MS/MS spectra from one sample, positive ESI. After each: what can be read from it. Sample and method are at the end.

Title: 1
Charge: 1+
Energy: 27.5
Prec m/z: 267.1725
- 98.985|999 [H4O4P+]
- 159.042|208
- 249.185|129
- 231.175|88
- 189.164|69
- 95.086|65 [C7H11+]
- 109.102|60 [C8H13+]
- 155.047|54 [C4H12O4P+]
- 80.949|52
- 203.180|50
- 213.164|46
- 57.071|42 [C4H9+]
Annotation: Likely formula C12H27O4P ([M+H]+, ion C12H28O4P+). A better scan would help confirm this. The spectrum may be mixed. Retention 1742 s.
Candidates for C12H27O4P [M+H]+, with the chance of each: 0.23 Tributyl phosphate, CCCCOP(=O)(OCCCC)OCCCC; 0.06 Triisobutyl phosphate, CC(C)COP(=O)(OCC(C)C)OCC(C)C; 0.71 none of these

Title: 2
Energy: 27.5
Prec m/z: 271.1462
- 159.021|999 [C6H8O3P+]
- 57.071|291 [C4H9+]
- 215.084|250 [C10H16O3P+ (loss of C4H8)]
- 219.079|199
- 135.003|88
- 254.113|53
- 197.079|51
- 95.086|45 [C7H11+]
- 176.908|41
Annotation: Tentative composition C14H24O3P+. This spectrum alone may not be enough to confirm it. The spectrum may be mixed. Retention 1743 s.
Candidates for C14H23O3P [M+H]+, with the chance of each: 0.23 (2,4-ditert-butylphenyl) dihydrogen phosphite, CC(C)(C)c1ccc(OP(O)O)c(C(C)(C)C)c1; 0.77 none of these

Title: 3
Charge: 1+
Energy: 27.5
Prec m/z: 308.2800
- 151.097|999 [C6H15O4+]
- 89.060|872
- 85.102|322 [C6H13+]
- 71.086|310 [C5H11+]
- 133.086|271
- 57.071|247 [C4H9+]
- 97.007|222
- 101.060|210 [C5H9O2+]
- 248.201|145
- 149.118|141 [C7H17O3+]
- 107.071|137 [C4H11O3+]
- 107.967|110
- 80.949|95
- 62.983|78
- 99.045|58 [C5H7O2+]
- 87.081|54 [C5H11O+]
- 291.251|53
- 59.050|51 [C3H7O+]
- 83.086|51 [C6H11+]
- 248.164|47
- 78.974|45
- 191.144|44
- 115.076|41 [C6H11O2+]
- 69.071|41 [C5H9+]
Annotation: Tentatively 2-[2-(2-decoxyethoxy)ethoxy]ethanol, CCCCCCCCCCOCCOCCOCCO or a related isomer (C16H34O4, [M+NH4]+). Retention 1743 s.
Candidates for C16H34O4 [M+NH4]+, with the chance of each: 0.39 2-[2-(2-decoxyethoxy)ethoxy]ethanol, CCCCCCCCCCOCCOCCOCCO; 0.18 2-[2-(2-decan-2-yloxyethoxy)ethoxy]ethanol, CCCCCCCCC(C)OCCOCCOCCO; 0.43 none of these

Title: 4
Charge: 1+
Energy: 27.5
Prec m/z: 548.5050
- 149.060|999 [C9H9O2+]
- 107.050|946 [C7H7O+]
- 167.071|274 [C9H11O3+]
- 163.112|131 [C11H15O+]
- 57.071|86 [C4H9+]
- 227.128|85
- 71.086|60 [C5H11+]
- 85.102|46 [C6H13+]
- 205.123|44 [C13H17O2+]
Annotation: Likely Irganox 1076, CCCCCCCCCCCCCCCCCCOC(=O)CCc1cc(C(C)(C)C)c(O)c(C(C)(C)C)c1 or a close isomer (C35H62O3, [M+NH4]+). Likely class: Fatty Acyls. Retention 1744 s.
Candidates for C35H62O3 [M+NH4]+, with the chance of each: 0.83 Irganox 1076, CCCCCCCCCCCCCCCCCCOC(=O)CCc1cc(C(C)(C)C)c(O)c(C(C)(C)C)c1; 0.17 none of these

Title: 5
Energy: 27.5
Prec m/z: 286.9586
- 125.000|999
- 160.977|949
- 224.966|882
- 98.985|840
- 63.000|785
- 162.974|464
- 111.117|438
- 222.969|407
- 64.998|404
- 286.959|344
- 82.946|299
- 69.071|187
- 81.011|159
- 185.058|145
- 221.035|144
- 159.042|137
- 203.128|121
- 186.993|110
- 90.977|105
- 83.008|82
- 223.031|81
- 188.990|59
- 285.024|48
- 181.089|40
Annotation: Composition C6H13Cl3O4P+; not identified further. What was isolated is the M+2 isotope of that ion. Retention 1744 s.

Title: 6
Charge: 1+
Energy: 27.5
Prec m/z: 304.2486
- 111.117|999 [C8H15+]
- 69.071|216 [C5H9+]
- 199.170|82 [C12H23O2+]
Annotation: [M+NH4]+ of C16H30O4, probably 2,2,4-Trimethyl-1,3-pentadienol diisobutyrate, CC(C)C(=O)OCC(C)(C)C(OC(=O)C(C)C)C(C)C. Retention 1744 s.
Candidates for C16H30O4 [M+NH4]+, with the chance of each: 0.88 2,2,4-Trimethyl-1,3-pentadienol diisobutyrate, CC(C)C(=O)OCC(C)(C)C(OC(=O)C(C)C)C(C)C; 0.04 (3-butanoyloxy-2,2,4-trimethylpentyl) butanoate, CCCC(=O)OCC(C)(C)C(OC(=O)CCC)C(C)C; 0.08 none of these

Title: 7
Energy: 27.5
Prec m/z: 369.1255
- 327.079|999 [C18H16O4P+ (loss of C3H6)]
- 369.126|43 [C21H22O4P+ precursor]
Annotation: [M+H]+ of C21H21O4P; best candidate, uncertain: 2-Isopropylphenyl diphenyl phosphate, CC(C)c1ccccc1OP(=O)(Oc1ccccc1)Oc1ccccc1. Retention 1744 s.
Candidates for C21H21O4P [M+H]+, with the chance of each: 0.57 2-Isopropylphenyl diphenyl phosphate, CC(C)c1ccccc1OP(=O)(Oc1ccccc1)Oc1ccccc1; 0.16 diphenyl (4-propan-2-ylphenyl) phosphate, CC(C)c1ccc(OP(=O)(Oc2ccccc2)Oc2ccccc2)cc1; 0.27 none of these

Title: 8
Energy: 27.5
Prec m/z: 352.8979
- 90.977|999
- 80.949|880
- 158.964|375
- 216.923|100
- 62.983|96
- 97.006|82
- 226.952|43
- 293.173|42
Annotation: Likely inorganic or metal-containing ion. Retention 1745 s.

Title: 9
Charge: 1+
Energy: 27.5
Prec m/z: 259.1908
- 129.055|999 [C6H9O3+]
- 111.045|502 [C6H7O2+]
- 129.019|461
- 101.060|433 [C5H9O2+]
- 147.066|410 [C6H11O4+]
- 185.118|149 [C10H17O3+ (loss of C4H10O)]
- 171.102|130 [C9H15O3+ (loss of C5H12O)]
- 57.071|105 [C4H9+]
- 245.175|97 [C13H25O4+ (loss of CH2)]
- 189.112|85 [C9H17O4+ (loss of C5H10)]
- 167.073|54
Annotation: Likely formula C14H26O4 ([M+H]+, ion C14H27O4+). Retention 1745 s.
Candidates for C14H26O4 [M+H]+, with the chance of each: 0.30 Diisobutyl adipate, CC(C)COC(=O)CCCCC(=O)OCC(C)C; 0.21 dibutyladipate, CCCCOC(=O)CCCCC(=O)OCCCC; 0.49 none of these

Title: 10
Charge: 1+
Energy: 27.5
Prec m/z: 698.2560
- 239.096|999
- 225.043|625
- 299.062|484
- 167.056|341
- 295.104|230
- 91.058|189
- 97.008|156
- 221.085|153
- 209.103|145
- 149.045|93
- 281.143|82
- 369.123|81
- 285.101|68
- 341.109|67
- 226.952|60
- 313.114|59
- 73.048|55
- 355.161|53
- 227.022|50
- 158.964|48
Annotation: Likely siloxane background ion. Retention 1746 s.

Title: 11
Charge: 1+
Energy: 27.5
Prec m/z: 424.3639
- 89.060|999
- 133.086|960
- 239.149|566 [C10H23O6+]
- 177.112|135
- 195.123|123 [C8H19O5+]
- 149.118|105 [C7H17O3+]
- 97.006|72
- 107.071|57 [C4H11O3+]
- 151.097|53 [C6H15O4+]
- 90.977|50
- 149.024|46
- 144.128|40
- 57.071|40 [C4H9+]
Annotation: Likely Laureth-5, CCCCCCCCCCCCOCCOCCOCCOCCOCCO or a close isomer (C22H46O6, [M+NH4]+). Retention 1746 s.
Candidates for C22H46O6 [M+NH4]+, with the chance of each: 0.48 Laureth-5, CCCCCCCCCCCCOCCOCCOCCOCCOCCO; 0.17 CCCCCCCCCCC(C)OCCOCCOCCOCCOCCO; 0.09 CCCCCCCCCC(CC)OCCOCCOCCOCCOCCO; 0.04 CCCCCCCC(CCCC)OCCOCCOCCOCCOCCO; 0.22 none of these

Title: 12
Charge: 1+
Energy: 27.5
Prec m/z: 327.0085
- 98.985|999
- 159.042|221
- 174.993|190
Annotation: Tentative composition C9H19Cl3O4P+. Retention 1746 s.

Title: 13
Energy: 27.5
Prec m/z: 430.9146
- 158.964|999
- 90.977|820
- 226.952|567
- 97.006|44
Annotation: Likely salt cluster ion: C6H6O12Na7+. Retention 1747 s.

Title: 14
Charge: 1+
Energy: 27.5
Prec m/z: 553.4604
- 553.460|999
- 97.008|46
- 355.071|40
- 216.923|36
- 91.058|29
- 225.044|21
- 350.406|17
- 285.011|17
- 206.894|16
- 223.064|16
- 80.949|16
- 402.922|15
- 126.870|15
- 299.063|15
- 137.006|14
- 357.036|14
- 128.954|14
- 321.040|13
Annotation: Composition C35H62NaO3+; not identified further. Another ion of the same compound would help confirm this. Retention 1747 s.

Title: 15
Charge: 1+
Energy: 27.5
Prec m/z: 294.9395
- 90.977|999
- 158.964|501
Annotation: Likely inorganic or metal-containing ion. Retention 1747 s.

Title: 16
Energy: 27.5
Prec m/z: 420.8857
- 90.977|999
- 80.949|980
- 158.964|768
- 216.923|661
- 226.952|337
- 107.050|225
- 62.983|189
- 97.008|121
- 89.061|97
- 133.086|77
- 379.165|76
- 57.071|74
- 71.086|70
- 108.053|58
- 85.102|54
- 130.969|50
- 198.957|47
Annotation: Likely inorganic or metal-containing ion. Retention 1747 s.

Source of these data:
Sample origin: Homo sapiens
MS platform: Thermo Q Exactive Orbitrap
Study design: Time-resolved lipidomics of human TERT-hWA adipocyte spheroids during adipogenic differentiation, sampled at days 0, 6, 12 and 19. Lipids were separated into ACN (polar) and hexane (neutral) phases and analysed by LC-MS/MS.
Sample metadata: extract: ACN phase; treatment: adipogenic differentiation cocktail; strain: TERT-hWA; method: ACN phase; reversed phase C18; positive mode; time: day 0; material: Adipocyte spheroids
Title: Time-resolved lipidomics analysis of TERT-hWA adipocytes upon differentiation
